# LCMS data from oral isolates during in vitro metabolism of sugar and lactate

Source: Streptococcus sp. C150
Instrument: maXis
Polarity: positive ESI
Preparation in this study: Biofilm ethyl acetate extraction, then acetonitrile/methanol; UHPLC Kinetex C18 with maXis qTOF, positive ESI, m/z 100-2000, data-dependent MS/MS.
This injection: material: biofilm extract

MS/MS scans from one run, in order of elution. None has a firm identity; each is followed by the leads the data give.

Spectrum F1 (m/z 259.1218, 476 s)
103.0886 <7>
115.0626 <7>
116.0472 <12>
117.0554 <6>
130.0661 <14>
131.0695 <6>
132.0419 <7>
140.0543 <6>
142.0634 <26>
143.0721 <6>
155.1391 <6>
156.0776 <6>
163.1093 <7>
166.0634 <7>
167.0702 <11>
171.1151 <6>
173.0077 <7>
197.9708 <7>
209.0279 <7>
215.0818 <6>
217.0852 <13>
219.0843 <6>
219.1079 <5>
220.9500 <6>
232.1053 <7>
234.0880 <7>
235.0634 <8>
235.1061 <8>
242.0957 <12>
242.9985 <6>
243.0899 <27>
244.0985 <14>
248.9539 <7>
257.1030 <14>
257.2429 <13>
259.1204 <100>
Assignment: Possibly a dimer of the ion at 130.0661. Losses from the precursor: NH3 to 242.0957. Formula candidates: C10H19N4O2S+, score 0.14.

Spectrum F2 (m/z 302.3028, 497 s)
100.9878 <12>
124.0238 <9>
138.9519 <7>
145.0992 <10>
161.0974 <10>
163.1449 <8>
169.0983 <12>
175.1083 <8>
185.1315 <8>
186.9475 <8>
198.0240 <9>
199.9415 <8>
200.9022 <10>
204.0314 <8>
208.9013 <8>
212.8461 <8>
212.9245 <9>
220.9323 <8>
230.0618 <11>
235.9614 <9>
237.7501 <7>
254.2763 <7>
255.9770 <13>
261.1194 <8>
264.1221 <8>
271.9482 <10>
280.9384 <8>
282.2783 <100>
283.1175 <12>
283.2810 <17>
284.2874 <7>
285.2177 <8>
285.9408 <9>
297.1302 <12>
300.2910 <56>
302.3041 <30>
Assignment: Tentative composition C18H40NO2+. A better scan would help confirm this.

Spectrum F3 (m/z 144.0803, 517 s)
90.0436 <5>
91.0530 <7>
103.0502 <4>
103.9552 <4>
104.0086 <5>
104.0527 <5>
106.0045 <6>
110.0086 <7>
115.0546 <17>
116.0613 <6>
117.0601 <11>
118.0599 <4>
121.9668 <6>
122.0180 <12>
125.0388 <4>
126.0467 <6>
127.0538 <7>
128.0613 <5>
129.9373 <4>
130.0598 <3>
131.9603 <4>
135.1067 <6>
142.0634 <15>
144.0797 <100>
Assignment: Losses from the precursor: NH3 to 127.0538. The ion is C10H10N+.

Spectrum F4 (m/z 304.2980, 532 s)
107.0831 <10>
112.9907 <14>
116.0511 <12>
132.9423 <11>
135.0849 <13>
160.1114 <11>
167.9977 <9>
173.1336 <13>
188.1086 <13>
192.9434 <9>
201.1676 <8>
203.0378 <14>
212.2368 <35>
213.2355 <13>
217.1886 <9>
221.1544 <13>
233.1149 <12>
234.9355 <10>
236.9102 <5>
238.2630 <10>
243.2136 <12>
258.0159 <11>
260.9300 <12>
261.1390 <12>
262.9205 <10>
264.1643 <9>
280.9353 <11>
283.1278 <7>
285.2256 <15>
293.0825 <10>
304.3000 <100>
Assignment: Tentative composition C21H38N+. A better scan would help confirm this. Much of the strong signal is not assigned to this ion.

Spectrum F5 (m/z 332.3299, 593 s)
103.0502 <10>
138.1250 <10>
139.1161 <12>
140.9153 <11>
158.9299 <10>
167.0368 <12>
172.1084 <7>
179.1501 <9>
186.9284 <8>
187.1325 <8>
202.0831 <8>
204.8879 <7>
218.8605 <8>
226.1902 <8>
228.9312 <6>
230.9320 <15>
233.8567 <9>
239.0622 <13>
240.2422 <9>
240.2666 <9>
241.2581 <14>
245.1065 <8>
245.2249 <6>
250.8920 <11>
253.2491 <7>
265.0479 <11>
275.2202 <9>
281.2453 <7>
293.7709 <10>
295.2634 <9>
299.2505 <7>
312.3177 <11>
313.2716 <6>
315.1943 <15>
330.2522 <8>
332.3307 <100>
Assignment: Tentative composition C23H42N+. A better scan would help confirm this. Much of the strong signal is not assigned to this ion.

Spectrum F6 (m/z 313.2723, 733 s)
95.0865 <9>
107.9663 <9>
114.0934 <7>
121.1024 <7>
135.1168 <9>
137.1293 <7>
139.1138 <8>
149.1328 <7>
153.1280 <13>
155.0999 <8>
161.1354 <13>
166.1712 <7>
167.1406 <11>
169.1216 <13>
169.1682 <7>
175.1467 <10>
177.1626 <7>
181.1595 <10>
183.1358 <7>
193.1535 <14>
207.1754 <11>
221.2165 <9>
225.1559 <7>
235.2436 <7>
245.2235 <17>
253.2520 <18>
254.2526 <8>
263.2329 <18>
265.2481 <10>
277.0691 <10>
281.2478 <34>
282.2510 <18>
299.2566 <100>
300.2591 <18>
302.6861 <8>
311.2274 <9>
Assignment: C19H37O3+; most likely C19H36O3 as [M+H]+. No structure assigned. A better scan would help confirm this.
Candidates for C19H36O3 [M+H]+, with the chance of each: Methyl 10-oxooctadecanoate, CCCCCCCCC(=O)CCCCCCCCC(=O)OC 0.30; not listed 0.70

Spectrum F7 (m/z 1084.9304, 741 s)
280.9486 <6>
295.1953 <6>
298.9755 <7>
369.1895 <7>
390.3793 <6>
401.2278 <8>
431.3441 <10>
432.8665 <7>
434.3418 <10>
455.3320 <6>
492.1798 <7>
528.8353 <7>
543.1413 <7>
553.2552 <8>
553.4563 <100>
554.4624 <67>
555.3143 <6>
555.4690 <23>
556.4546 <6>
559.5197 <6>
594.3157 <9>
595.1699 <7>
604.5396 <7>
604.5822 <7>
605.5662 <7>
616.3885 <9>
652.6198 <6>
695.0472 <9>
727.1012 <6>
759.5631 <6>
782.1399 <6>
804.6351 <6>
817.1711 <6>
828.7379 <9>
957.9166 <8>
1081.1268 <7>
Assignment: Tentative composition C71H122NO6+. Much of the strong signal is not assigned to this ion.

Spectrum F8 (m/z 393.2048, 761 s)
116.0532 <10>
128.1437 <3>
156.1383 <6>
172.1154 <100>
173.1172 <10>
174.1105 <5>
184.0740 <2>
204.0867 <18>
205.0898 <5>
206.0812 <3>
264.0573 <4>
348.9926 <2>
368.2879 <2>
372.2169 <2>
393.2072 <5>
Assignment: C18H37N2OS3+; most likely C18H36N2OS3 as [M+H]+. No structure assigned.
Candidates for C18H36N2OS3 [M+H]+, with the chance of each: CCCCN(CCCC)C(=O)SSC(=S)N(CCCC)CCCC (in silico) 0.19; not listed 0.81

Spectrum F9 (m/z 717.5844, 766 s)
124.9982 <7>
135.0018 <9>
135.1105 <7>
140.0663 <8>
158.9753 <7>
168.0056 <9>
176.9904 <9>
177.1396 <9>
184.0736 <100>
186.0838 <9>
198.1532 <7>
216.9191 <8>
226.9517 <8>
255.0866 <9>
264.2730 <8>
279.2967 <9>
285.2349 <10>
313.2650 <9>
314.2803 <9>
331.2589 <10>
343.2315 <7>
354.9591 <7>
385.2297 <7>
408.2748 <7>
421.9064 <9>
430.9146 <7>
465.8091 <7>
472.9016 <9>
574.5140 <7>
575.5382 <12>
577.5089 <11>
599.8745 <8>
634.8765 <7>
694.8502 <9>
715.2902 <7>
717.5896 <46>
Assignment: A weak lead: SM 35:1;O2, C40H81N2O6P, [M+H]+. A better scan would help confirm this.

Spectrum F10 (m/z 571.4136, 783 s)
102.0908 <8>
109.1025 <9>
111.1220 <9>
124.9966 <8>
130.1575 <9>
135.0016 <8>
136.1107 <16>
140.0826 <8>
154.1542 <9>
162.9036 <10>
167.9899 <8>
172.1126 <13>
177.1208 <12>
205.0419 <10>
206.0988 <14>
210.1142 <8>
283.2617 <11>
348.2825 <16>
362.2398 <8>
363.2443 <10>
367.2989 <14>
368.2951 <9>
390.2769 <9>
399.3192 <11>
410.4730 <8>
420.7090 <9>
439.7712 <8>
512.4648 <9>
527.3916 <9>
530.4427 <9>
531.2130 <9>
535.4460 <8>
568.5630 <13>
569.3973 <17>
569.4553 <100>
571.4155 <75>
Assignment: Fragments with one fitting formula: 130.1575 C8H20N+, 109.1025 C8H13+.

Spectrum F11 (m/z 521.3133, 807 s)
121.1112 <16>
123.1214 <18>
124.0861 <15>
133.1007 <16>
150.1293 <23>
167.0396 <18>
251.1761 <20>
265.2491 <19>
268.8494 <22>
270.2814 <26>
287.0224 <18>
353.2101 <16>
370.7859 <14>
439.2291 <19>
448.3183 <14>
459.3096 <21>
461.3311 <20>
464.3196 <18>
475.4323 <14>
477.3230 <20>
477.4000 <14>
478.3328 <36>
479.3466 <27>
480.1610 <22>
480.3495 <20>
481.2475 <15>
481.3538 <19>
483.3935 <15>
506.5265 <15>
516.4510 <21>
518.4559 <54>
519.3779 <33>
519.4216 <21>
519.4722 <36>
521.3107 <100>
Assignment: Reads as siloxane background ion. A better scan would help confirm this.

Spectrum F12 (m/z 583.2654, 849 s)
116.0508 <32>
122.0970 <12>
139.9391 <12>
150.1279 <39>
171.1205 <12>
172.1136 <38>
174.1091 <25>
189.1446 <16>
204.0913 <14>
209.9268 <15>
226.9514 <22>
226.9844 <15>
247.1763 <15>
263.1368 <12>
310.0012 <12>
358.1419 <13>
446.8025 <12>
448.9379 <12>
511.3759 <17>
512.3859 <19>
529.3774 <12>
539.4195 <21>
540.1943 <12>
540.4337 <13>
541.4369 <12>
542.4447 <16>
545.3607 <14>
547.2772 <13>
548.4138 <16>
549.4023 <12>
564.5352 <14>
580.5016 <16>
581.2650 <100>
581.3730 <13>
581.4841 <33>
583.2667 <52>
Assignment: Fragments with one fitting formula: 150.1279 C10H16N+, 122.0970 C8H12N+.

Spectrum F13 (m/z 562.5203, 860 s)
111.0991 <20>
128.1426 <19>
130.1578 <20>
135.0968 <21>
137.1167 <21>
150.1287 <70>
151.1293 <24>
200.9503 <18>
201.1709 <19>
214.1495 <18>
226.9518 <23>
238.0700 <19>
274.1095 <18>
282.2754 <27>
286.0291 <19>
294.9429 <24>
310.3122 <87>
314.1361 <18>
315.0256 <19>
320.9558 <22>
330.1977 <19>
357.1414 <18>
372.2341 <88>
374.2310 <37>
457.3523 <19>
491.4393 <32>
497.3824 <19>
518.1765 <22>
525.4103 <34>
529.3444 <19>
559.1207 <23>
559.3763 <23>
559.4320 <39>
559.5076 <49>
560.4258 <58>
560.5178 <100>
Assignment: Fragments with one fitting formula: 150.1287 C10H16N+, 130.1578 C8H20N+, 128.1426 C8H18N+.

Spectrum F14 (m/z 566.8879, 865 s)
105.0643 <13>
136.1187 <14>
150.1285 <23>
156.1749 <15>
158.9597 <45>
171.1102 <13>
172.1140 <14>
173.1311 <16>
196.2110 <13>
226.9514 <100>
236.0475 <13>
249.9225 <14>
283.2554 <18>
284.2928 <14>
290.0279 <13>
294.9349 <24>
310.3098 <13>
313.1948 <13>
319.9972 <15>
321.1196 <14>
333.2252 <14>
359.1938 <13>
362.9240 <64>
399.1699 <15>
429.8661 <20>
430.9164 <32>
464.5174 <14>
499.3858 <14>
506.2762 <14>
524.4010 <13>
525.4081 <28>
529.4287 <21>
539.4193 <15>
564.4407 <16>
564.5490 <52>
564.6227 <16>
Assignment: Fragments with one fitting formula: 156.1749 C10H22N+, 150.1285 C10H16N+, 105.0643 C3H9N2O2+.
